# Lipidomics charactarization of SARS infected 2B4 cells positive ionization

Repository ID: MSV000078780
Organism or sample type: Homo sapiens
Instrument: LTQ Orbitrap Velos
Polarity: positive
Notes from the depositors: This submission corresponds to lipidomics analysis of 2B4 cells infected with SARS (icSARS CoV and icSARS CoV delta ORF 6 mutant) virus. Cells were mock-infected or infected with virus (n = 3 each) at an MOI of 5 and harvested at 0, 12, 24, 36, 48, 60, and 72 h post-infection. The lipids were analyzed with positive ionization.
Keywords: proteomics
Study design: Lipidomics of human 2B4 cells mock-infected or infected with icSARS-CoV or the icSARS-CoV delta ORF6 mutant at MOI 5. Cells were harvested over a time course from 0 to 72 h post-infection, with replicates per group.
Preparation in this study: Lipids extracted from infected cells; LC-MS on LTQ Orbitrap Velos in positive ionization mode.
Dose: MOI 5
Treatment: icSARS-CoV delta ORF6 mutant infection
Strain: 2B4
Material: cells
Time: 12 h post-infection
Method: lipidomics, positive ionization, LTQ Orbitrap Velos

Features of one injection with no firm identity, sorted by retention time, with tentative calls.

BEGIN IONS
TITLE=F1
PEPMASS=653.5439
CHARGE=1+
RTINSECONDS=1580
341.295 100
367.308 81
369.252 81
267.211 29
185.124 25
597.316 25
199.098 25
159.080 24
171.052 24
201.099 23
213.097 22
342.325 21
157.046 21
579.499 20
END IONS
The ion is C43H73O4+. A better scan would help confirm this. Much of the strong signal is not assigned to this ion.

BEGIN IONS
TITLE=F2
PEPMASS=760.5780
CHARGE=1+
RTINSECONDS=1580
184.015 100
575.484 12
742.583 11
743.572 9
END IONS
The ion is C42H83NO8P+. A better scan would help confirm this. (p = 0.93).
Peak assignments: 184.015: C7H7NO3P+

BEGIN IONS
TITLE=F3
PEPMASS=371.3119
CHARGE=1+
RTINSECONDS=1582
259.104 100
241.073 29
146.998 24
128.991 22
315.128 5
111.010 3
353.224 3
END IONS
The ion is C22H43O4+. A better scan would help confirm this. Much of the strong signal is not assigned to this ion.

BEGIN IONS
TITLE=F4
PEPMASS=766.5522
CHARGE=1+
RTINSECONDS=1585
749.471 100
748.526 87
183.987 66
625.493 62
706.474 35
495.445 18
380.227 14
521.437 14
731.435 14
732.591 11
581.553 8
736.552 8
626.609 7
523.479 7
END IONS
Ion formula probably C40H81NO10P+.

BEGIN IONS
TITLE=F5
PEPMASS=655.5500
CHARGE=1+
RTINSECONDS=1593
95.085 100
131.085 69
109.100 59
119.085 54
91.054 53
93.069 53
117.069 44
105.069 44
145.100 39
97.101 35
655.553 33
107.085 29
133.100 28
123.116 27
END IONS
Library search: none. Tentative formulas, best first: C45H71N2O+, score 0.11. Fragments with one fitting formula: 145.100 C11H13+, 133.100 C10H13+, 131.085 C10H11+, 123.116 C9H15+, 119.085 C9H11+, 117.069 C9H9+, 109.100 C8H13+, 107.085 C8H11+, 105.069 C8H9+, 97.101 C7H13+, 95.085 C7H11+, 93.069 C7H9+, 91.054 C7H7+. Often a marker: 91.054 (benzyl or tropylium); isomers are possible.

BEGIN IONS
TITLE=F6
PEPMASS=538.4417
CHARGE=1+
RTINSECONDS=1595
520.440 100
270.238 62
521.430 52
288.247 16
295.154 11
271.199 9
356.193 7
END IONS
Ion formula probably C32H60NO5+. A better scan would help confirm this.

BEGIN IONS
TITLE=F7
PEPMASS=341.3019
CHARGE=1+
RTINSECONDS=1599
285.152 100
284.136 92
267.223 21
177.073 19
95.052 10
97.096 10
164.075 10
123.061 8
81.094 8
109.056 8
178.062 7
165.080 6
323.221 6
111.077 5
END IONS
Ion formula probably C21H41O3+. A better scan would help confirm this. Much of the strong signal is not assigned to this ion.

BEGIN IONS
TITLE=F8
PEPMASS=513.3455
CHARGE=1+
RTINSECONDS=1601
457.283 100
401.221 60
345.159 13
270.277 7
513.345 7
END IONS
Ion formula probably C32H50O3P+. (p = 0.72).
Chance of each structure for C32H49O3P [M+H]+: CC(C)COp1oc2c(C(C)(C)C)cc(C(C)(C)C)cc2c2cc(C(C)(C)C)cc(C(C)(C)C)c2o1: 12% | CCCCOp1oc2c(C(C)(C)C)cc(C(C)(C)C)cc2c2cc(C(C)(C)C)cc(C(C)(C)C)c2o1 (in silico): 8% | CC(C)COp1oc2c(CC(C)C)cc(CC(C)C)cc2c2cc(CC(C)C)cc(CC(C)C)c2o1: 4% | other: 76%
Peak assignments: 513.345: C32H50O3P+ precursor | 457.283: C28H42O3P+ | 401.221: C24H34O3P+ | 345.159: C20H26O3P+

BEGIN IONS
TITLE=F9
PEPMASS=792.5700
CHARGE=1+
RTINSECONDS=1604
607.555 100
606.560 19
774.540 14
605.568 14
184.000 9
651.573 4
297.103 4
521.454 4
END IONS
Probably PS 36:0, C42H82NO10P, as [M+H]+. (p = 0.86).
Peak assignments: 184.000: C3H7NO6P+

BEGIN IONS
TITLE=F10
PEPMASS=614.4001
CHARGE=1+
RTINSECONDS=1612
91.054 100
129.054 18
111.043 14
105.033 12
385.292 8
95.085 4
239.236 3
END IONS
C36H56NO7+; most likely C36H52O7 as [M+NH4]+. No structure assigned. (p = 0.87).
Peak assignments: 385.292: C22H41O5+ | 129.054: C6H9O3+ | 111.043: C6H7O2+ | 105.033: C7H5O+ | 91.054: C7H7+

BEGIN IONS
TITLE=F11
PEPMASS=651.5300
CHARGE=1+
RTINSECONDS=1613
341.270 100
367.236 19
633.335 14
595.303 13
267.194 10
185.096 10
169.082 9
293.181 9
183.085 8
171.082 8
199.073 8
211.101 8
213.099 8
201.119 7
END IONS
The ion is C43H71O4+. A better scan would help confirm this.

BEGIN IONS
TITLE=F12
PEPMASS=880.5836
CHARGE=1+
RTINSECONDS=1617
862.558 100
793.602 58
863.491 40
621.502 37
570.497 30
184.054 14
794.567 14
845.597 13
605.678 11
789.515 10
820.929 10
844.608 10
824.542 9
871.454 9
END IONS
Ion formula probably C45H87NO13P+.

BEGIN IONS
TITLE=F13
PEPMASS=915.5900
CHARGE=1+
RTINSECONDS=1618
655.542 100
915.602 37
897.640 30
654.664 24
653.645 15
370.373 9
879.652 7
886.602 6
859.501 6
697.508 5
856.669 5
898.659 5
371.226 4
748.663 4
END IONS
A weak lead: PI 40:4, C49H87O13P, [M+H]+. A better scan would help confirm this. (p = 0.69).
Peak assignments: 655.542: C46H71O2+ | 654.664: C46H86O+• | 371.226: C16H35O9+

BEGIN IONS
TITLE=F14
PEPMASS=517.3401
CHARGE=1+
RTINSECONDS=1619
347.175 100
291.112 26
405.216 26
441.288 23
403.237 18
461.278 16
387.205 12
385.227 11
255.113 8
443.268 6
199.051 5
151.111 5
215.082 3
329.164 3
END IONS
Ion formula probably C31H50O4P+. (p = 0.55).
Peak assignments: 461.278: C27H42O4P+ | 443.268: C27H40O3P+ | 405.216: C23H34O4P+ | 403.237: C24H36O3P+ | 387.205: C23H32O3P+ | 347.175: C20H28O3P+ | 291.112: C16H20O3P+ | 255.113: C13H20O3P+ | 199.051: C9H12O3P+ | 151.111: C10H15O+

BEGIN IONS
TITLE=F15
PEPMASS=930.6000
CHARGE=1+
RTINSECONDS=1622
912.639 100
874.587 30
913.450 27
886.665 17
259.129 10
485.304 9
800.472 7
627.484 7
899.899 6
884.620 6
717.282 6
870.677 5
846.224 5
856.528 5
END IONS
Ion formula probably C49H89NO13P+. Much of the strong signal is not assigned to this ion.
